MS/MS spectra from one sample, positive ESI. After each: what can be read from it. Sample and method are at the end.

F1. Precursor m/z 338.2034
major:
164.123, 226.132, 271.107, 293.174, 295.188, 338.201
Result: Best ion formula, uncertain: C15H25N6O3+. The selected precursor is its M+1 isotope peak. Observed at 3.8 min.

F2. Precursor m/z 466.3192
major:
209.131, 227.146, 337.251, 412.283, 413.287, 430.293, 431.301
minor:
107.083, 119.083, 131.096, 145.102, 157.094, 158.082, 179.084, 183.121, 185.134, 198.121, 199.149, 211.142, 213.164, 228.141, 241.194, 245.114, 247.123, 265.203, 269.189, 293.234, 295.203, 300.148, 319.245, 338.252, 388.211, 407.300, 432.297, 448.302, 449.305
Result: [M+H]+ of C26H43NO6, probably glycocholic acid, CC(CCC(=O)NCC(=O)O)C1CCC2C3C(O)CC4CC(O)CCC4(C)C3CC(O)C12C. Likely class: Steroids and steroid derivatives. Observed at 4.9 min.
Possible structures for C26H43NO6 [M+H]+ (probability): glycocholic acid, CC(CCC(=O)NCC(=O)O)C1CCC2C3C(O)CC4CC(O)CCC4(C)C3CC(O)C12C, p=0.86 | other, p=0.14

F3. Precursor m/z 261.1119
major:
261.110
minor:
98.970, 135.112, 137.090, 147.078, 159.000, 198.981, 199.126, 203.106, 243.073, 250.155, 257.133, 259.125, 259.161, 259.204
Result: Best ion formula, uncertain: C13H18NaO4+. This ion alone may not settle the call. Observed at 5.4 min.

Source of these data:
Organism: Cyanobacteria
Instrument: maXis
Preparation in this study: Crude extracts of field-collected cyanobacteria analysed by LC-MS/MS on a Bruker maXis instrument.
Study design: A crude extract library of field-collected marine cyanobacteria from Panama and the Red Sea, profiled by LC-MS/MS for natural product discovery. Each run is a different field collection, with no designed comparison between groups.
Method: maXis LC-MS/MS
Material: field-collected marine cyanobacteria crude extract
Data set: Marine Cyanobacteria of Panamanian and Red Sea Origin
Tags: cyanobacteria
Repository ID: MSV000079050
